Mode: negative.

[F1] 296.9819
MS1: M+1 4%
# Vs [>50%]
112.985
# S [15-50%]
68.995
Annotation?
Best ion formula, uncertain: C5H4F6NaO6-. Another ion of the same compound would help confirm this. Estimated probability 0.66. It comes off at 7 s. CE 30.

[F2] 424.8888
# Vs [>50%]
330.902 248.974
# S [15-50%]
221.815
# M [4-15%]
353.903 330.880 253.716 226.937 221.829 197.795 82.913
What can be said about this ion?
Likely inorganic or metal-containing ion. Estimated probability 0.80. It comes off at 12 s. CE 30.

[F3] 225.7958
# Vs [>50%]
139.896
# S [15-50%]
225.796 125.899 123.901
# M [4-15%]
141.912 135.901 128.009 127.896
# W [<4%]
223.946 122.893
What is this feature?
Likely inorganic or metal-containing ion. Estimated probability 0.80. The spectrum may be mixed. It comes off at 25 s. CE 30.

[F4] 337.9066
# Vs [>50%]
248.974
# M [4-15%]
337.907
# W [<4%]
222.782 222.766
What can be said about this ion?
Likely inorganic or metal-containing ion. Estimated probability 0.80. It comes off at 9 s. CE 30.

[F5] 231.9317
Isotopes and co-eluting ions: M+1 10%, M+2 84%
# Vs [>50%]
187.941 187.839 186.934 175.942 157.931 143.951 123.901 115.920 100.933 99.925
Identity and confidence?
Likely inorganic or metal-containing ion. Estimated probability 0.65. It comes off at 14 s. CE 30.

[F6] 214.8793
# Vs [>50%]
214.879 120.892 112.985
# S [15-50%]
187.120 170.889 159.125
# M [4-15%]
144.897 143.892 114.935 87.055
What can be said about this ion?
Likely inorganic or metal-containing ion. Estimated probability 0.80. It comes off at 6 s. CE 30.

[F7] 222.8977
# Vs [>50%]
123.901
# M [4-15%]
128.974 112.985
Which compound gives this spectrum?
Likely inorganic or metal-containing ion. Estimated probability 0.80. It comes off at 27 s. CE 30.

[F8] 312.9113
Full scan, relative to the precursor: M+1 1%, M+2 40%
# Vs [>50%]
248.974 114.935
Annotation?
Likely inorganic or metal-containing ion. This scan alone may not settle the call. Estimated probability 0.78. It comes off at 8 s. CE 30.

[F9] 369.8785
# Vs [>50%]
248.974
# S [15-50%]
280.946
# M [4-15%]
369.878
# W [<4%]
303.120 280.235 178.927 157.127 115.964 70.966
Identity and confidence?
Likely inorganic or metal-containing ion. Estimated probability 0.65. It comes off at 10 s. CE 30.

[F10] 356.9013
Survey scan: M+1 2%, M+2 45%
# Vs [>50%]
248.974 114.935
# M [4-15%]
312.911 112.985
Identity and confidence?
Likely inorganic or metal-containing ion. Estimated probability 0.80. It comes off at 8 s. CE 30.

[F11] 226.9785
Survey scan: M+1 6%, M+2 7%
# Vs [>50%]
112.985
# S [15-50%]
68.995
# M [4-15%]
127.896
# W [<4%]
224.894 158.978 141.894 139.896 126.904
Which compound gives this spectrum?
Likely inorganic or metal-containing ion. This scan alone may not settle the call. Estimated probability 0.78. It comes off at 24 s. CE 30.

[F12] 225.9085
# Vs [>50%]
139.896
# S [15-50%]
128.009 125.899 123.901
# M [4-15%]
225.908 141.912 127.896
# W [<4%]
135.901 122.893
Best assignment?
Likely inorganic or metal-containing ion. Estimated probability 0.80. The spectrum may be mixed. It comes off at 24 s. CE 30.

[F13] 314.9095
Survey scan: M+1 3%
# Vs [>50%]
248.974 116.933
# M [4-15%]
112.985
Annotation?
Likely inorganic or metal-containing ion. Estimated probability 0.80. It comes off at 8 s. CE 30.

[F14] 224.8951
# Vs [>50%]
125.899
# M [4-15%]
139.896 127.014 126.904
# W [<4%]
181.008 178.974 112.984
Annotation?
Likely inorganic or metal-containing ion. Estimated probability 0.80. The spectrum may be mixed. It comes off at 6 s. CE 30.

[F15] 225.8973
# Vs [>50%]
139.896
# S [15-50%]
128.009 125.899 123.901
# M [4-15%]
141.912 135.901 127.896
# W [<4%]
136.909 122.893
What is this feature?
Likely inorganic or metal-containing ion. Estimated probability 0.80. The spectrum may be mixed. It comes off at 31 s. CE 30.

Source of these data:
Acquired on: Thermo Q Exactive HF-X Orbitrap
Study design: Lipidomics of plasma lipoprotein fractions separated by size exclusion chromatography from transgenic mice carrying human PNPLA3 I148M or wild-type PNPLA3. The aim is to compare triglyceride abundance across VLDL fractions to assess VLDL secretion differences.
Sample metadata: run type: pooled QC; method: reversed phase C30, polarity switching; sec fraction: QC Pool; chromatography: Reversed phase; Thermo Accucore C30 (150 x 2.1 mm, 2.6 µm); sample source: Plasma VLDL Fraction
Study: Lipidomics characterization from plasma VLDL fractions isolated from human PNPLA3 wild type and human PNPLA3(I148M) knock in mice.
